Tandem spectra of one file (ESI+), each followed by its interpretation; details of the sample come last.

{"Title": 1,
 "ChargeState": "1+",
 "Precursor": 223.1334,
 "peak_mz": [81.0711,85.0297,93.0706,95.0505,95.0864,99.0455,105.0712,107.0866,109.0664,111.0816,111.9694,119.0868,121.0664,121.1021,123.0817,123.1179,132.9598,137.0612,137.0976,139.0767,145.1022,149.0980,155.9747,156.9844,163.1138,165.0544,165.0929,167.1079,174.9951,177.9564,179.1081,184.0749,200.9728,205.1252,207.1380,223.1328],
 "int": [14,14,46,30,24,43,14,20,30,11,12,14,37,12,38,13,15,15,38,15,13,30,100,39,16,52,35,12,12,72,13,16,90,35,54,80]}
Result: Tentative composition C13H19O3+. This spectrum alone may not be enough to confirm it. tR 0.1 min.

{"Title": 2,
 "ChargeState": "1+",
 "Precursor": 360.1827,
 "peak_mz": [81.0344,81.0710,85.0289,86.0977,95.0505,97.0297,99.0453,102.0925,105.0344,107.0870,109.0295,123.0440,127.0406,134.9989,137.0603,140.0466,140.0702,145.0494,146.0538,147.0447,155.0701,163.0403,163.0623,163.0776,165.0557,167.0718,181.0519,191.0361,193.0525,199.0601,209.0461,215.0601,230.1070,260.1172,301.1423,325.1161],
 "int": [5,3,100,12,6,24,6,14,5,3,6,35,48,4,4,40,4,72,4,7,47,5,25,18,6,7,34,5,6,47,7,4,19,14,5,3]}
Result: By mass alone: 123.0440 C7H7O2+, 85.0289 C4H5O2+. No formula scored well. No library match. tR 0.8 min.

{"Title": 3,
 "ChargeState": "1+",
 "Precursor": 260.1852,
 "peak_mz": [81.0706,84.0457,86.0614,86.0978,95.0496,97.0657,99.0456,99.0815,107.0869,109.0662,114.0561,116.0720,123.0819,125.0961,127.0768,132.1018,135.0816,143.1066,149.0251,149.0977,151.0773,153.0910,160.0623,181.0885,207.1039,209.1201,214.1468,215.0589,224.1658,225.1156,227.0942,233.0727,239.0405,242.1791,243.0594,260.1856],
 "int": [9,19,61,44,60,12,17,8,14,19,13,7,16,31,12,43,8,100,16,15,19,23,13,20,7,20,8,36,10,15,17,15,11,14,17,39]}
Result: Tentative composition C13H26NO4+. tR 1.2 min.

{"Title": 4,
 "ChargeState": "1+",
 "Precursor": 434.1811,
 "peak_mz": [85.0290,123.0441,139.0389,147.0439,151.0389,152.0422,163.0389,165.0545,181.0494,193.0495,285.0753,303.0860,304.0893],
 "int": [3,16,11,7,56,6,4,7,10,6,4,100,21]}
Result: Tentative composition C22H28NO8+. Estimated probability 0.66. tR 2.1 min.
Assigned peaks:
303.0860 C16H15O6+
285.0753 C16H13O5+
193.0495 C10H9O4+
181.0494 C9H9O4+
165.0545 C9H9O3+
163.0389 C9H7O3+
151.0389 C8H7O3+
147.0439 C9H7O2+
139.0389 C7H7O3+
123.0441 C7H7O2+

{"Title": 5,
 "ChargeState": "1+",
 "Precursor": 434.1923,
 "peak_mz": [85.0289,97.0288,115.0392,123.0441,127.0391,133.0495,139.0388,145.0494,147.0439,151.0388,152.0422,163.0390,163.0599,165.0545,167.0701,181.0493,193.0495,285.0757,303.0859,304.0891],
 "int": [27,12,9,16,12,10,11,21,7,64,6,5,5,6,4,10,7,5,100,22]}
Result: Tentative composition C17H34NNaO8P+. This ion alone may not settle the call. Estimated probability 0.59. tR 2.2 min.
Assigned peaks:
193.0495 C10H9O4+
181.0493 C9H9O4+
165.0545 C9H9O3+
163.0599 C6H11O5+
163.0390 C9H7O3+
151.0388 C8H7O3+
147.0439 C9H7O2+
145.0494 C6H9O4+
139.0388 C7H7O3+
133.0495 C5H9O4+
127.0391 C6H7O3+
123.0441 C7H7O2+
115.0392 C5H7O3+
97.0288 C5H5O2+
85.0289 C4H5O2+

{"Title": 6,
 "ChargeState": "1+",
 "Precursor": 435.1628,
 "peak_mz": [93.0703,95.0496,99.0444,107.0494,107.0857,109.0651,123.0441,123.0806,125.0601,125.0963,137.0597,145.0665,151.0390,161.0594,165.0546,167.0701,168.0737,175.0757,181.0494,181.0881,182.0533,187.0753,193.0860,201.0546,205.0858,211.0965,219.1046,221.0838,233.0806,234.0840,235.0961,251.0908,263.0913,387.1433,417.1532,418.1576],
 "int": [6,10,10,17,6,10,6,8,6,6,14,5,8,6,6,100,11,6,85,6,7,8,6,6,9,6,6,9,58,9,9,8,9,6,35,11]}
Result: Likely formula C22H26O9 ([M+H]+, ion C22H27O9+). A better scan would help confirm this. Estimated probability 0.71. tR 2.6 min.
Possible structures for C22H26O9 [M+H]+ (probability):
Ciwujiatone, COc1cc(C(=O)C2COC(c3cc(OC)c(O)c(OC)c3)C2CO)cc(OC)c1O 0.28
not listed 0.72
Assigned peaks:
417.1532 C22H25O8+
387.1433 C21H23O7+
263.0913 C14H15O5+
251.0908 C13H15O5+
235.0961 C13H15O4+
233.0806 C13H13O4+
211.0965 C11H15O4+
205.0858 C12H13O3+
201.0546 C12H9O3+
193.0860 C11H13O3+
187.0753 C12H11O2+
181.0494 C9H9O4+
175.0757 C11H11O2+
167.0701 C9H11O3+
165.0546 C9H9O3+
161.0594 C10H9O2+
151.0390 C8H7O3+
137.0597 C8H9O2+
125.0601 C7H9O2+
123.0441 C7H7O2+
109.0651 C7H9O+
107.0857 C8H11+
107.0494 C7H7O+
99.0444 C5H7O2+
95.0496 C6H7O+
93.0703 C7H9+

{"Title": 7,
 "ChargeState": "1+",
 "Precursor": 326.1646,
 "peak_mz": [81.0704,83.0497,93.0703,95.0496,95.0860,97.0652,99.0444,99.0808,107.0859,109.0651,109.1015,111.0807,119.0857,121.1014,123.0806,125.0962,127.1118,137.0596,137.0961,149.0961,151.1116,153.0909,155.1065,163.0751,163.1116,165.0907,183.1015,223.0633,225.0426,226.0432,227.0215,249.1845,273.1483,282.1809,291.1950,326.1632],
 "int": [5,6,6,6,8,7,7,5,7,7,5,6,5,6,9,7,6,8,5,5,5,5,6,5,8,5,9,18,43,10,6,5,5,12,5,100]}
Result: By mass alone: 137.0961 C9H13O+, 127.1118 C8H15O+, 119.0857 C9H11+, 111.0807 C7H11O+, 109.1015 C8H13+, 109.0651 C7H9O+, 107.0859 C8H11+, 99.0808 C6H11O+, 99.0444 C5H7O2+, 97.0652 C6H9O+, 95.0860 C7H11+, 95.0496 C6H7O+, 93.0703 C7H9+, 83.0497 C5H7O+, 81.0704 C6H9+. No formula scored well. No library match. tR 3.5 min.

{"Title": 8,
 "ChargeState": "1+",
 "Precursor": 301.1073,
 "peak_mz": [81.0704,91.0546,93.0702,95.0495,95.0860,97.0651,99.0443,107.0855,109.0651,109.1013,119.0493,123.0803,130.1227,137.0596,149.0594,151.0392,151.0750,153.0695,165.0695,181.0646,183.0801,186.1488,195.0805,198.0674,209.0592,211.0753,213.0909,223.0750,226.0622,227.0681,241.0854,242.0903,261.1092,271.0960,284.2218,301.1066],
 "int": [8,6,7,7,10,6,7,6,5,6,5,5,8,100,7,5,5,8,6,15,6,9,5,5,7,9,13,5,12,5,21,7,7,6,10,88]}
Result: Tentative composition C17H17O5+. Estimated probability 0.80. tR 3.9 min.
Possible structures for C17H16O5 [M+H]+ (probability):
2,3-bis(4-hydroxy-3-methoxyphenyl)prop-2-enal, COc1cc(C=C(C=O)c2ccc(O)c(OC)c2)ccc1O 0.08
COc1cc(C=Cc2cc(C=O)c(O)c(OC)c2)ccc1O 0.04
not listed 0.88
Assigned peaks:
301.1066 C17H17O5+ precursor
271.0960 C16H15O4+
241.0854 C15H13O3+
226.0622 C14H10O3+•
223.0750 C15H11O2+
213.0909 C14H13O2+
211.0753 C14H11O2+
209.0592 C14H9O2+
195.0805 C14H11O+
183.0801 C13H11O+
181.0646 C13H9O+
165.0695 C13H9+
153.0695 C12H9+
151.0750 C9H11O2+
151.0392 C8H7O3+
149.0594 C9H9O2+
137.0596 C8H9O2+
119.0493 C8H7O+
109.0651 C7H9O+
107.0855 C8H11+
99.0443 C5H7O2+
97.0651 C6H9O+
95.0860 C7H11+
95.0495 C6H7O+
93.0702 C7H9+
91.0546 C7H7+
81.0704 C6H9+

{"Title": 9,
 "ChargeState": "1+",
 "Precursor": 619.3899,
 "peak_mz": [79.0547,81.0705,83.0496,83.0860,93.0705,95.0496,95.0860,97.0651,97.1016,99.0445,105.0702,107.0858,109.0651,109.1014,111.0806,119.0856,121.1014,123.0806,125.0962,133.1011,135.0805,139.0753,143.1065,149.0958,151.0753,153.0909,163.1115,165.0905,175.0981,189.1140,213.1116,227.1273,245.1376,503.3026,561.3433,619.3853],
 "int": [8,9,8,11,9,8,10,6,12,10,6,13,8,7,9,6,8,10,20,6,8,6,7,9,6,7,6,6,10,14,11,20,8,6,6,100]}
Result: By mass alone: 119.0856 C9H11+, 111.0806 C7H11O+, 109.1014 C8H13+, 109.0651 C7H9O+, 107.0858 C8H11+, 105.0702 C8H9+, 99.0445 C5H7O2+, 97.1016 C7H13+, 97.0651 C6H9O+, 95.0860 C7H11+, 95.0496 C6H7O+, 93.0705 C7H9+, 83.0860 C6H11+, 83.0496 C5H7O+, 81.0705 C6H9+, 79.0547 C6H7+. No formula scored well. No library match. tR 4.2 min.

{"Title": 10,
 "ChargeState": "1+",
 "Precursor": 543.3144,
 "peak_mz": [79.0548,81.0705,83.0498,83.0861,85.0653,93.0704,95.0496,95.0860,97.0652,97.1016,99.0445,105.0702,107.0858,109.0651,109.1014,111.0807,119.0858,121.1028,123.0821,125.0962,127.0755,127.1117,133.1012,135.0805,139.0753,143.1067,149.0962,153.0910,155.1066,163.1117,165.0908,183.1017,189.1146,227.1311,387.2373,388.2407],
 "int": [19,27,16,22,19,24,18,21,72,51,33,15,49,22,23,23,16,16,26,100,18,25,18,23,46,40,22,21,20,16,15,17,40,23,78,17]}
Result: By mass alone: 163.1117 C11H15O+, 143.1067 C8H15O2+, 127.0755 C7H11O2+, 119.0858 C9H11+, 111.0807 C7H11O+, 109.1014 C8H13+, 109.0651 C7H9O+, 107.0858 C8H11+, 105.0702 C8H9+, 99.0445 C5H7O2+, 97.1016 C7H13+, 97.0652 C6H9O+, 95.0860 C7H11+, 95.0496 C6H7O+, 93.0704 C7H9+, 85.0653 C5H9O+, 83.0861 C6H11+, 83.0498 C5H7O+, 81.0705 C6H9+, 79.0548 C6H7+. No formula scored well. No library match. tR 4.2 min.

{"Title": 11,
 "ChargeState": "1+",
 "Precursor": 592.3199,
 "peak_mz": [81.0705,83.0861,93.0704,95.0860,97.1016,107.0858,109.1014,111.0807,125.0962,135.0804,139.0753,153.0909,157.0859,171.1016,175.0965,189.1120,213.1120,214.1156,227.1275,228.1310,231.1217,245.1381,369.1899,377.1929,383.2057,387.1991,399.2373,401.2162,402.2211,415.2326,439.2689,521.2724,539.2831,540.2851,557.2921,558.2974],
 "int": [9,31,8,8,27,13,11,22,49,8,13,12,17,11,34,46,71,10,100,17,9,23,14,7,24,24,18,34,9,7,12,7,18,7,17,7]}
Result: By mass alone: 157.0859 C8H13O3+, 111.0807 C7H11O+, 109.1014 C8H13+, 107.0858 C8H11+, 97.1016 C7H13+, 95.0860 C7H11+, 93.0704 C7H9+, 83.0861 C6H11+, 81.0705 C6H9+. No formula scored well. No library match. tR 4.6 min.

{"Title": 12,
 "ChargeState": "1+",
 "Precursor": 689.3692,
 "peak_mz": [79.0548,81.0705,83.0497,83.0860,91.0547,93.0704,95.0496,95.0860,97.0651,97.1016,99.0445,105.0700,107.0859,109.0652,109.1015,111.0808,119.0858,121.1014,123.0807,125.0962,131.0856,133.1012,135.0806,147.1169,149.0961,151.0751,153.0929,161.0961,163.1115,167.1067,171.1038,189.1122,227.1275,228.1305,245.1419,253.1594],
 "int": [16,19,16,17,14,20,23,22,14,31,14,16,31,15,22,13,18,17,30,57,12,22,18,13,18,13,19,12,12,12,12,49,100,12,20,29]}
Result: By mass alone: 147.1169 C11H15+, 131.0856 C10H11+, 119.0858 C9H11+, 111.0808 C7H11O+, 109.1015 C8H13+, 109.0652 C7H9O+, 107.0859 C8H11+, 105.0700 C8H9+, 99.0445 C5H7O2+, 97.1016 C7H13+, 97.0651 C6H9O+, 95.0860 C7H11+, 95.0496 C6H7O+, 93.0704 C7H9+, 91.0547 C7H7+, 83.0860 C6H11+, 83.0497 C5H7O+, 81.0705 C6H9+, 79.0548 C6H7+. Candidate ion formulas, none certain: C41H53O9+, score 0.39; C29H57N2O16+, score 0.10. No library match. tR 4.6 min.

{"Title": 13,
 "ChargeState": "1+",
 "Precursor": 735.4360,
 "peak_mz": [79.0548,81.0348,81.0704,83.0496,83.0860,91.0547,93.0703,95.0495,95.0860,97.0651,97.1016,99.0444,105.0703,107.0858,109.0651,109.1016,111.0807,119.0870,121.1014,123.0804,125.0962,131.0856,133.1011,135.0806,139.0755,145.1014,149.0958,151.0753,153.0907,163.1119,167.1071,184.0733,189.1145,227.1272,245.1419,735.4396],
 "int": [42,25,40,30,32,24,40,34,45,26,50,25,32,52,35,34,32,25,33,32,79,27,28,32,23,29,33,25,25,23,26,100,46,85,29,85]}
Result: By mass alone: 163.1119 C11H15O+, 145.1014 C11H13+, 131.0856 C10H11+, 111.0807 C7H11O+, 109.1016 C8H13+, 109.0651 C7H9O+, 107.0858 C8H11+, 105.0703 C8H9+, 99.0444 C5H7O2+, 97.1016 C7H13+, 97.0651 C6H9O+, 95.0860 C7H11+, 95.0495 C6H7O+, 93.0703 C7H9+, 91.0547 C7H7+, 83.0860 C6H11+, 83.0496 C5H7O+, 81.0704 C6H9+, 79.0548 C6H7+. Possible markers: 91.0547 (benzyl or tropylium). No formula scored well. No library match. tR 4.8 min.

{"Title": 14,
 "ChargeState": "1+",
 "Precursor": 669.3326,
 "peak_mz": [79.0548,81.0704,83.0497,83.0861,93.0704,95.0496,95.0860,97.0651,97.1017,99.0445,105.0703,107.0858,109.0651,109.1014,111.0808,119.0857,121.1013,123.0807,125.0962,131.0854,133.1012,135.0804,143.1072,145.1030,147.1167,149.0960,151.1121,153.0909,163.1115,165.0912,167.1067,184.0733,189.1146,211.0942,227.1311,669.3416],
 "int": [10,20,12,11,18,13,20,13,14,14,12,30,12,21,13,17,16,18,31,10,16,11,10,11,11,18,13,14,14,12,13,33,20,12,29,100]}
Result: By mass alone: 151.1121 C10H15O+, 147.1167 C11H15+, 143.1072 C8H15O2+, 131.0854 C10H11+, 119.0857 C9H11+, 111.0808 C7H11O+, 109.1014 C8H13+, 109.0651 C7H9O+, 107.0858 C8H11+, 105.0703 C8H9+, 99.0445 C5H7O2+, 97.1017 C7H13+, 97.0651 C6H9O+, 95.0860 C7H11+, 95.0496 C6H7O+, 93.0704 C7H9+, 83.0861 C6H11+, 83.0497 C5H7O+, 81.0704 C6H9+, 79.0548 C6H7+. No formula scored well. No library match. tR 4.8 min.

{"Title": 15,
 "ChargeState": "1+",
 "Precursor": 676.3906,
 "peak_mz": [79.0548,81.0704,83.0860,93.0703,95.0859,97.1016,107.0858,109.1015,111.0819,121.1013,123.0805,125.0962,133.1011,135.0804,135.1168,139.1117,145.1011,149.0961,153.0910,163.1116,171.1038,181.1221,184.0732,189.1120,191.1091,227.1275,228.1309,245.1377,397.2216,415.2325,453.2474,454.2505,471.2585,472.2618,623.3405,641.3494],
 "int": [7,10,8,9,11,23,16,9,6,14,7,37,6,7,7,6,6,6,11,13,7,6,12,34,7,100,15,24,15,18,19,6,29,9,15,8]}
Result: Candidate ion formulas, none certain: C33H58NO13+, score 0.52. The first would be C33H54O13 as [M+NH4]+. If C33H58NO13+: fragment formulas: 623.3405 C33H51O11+, 471.2585 C24H39O9+, 453.2474 C24H37O8+, 415.2325 C21H35O8+, 397.2216 C21H33O7+, 245.1377 C12H21O5+, 227.1275 C12H19O4+, 189.1120 C9H17O4+, 181.1221 C11H17O2+, 163.1116 C11H15O+, 145.1011 C11H13+, 139.1117 C9H15O+, 135.1168 C10H15+, 109.1015 C8H13+, 107.0858 C8H11+, 97.1016 C7H13+, 95.0859 C7H11+, 93.0703 C7H9+, 83.0860 C6H11+, 81.0704 C6H9+, 79.0548 C6H7+. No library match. tR 4.9 min.

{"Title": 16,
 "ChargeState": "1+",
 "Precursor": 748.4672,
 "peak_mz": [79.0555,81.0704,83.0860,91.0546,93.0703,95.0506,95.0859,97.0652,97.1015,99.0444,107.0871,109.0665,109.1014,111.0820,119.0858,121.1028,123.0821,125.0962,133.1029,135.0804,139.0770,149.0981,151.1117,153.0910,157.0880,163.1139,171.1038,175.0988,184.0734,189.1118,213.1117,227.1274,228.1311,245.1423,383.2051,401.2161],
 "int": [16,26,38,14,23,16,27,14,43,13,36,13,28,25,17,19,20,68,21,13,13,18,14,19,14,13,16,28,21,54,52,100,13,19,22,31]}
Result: By mass alone: 119.0858 C9H11+, 109.1014 C8H13+, 99.0444 C5H7O2+, 97.1015 C7H13+, 97.0652 C6H9O+, 95.0859 C7H11+, 93.0703 C7H9+, 91.0546 C7H7+, 83.0860 C6H11+, 81.0704 C6H9+. No formula scored well. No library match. tR 5.0 min.

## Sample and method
Listed for the study as a whole: Homo sapiens, environmental samples
Acquired on: Orbitrap (Q-Exactive)
Study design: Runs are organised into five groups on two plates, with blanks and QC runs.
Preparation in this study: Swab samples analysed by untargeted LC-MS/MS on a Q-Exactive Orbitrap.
Material: swab
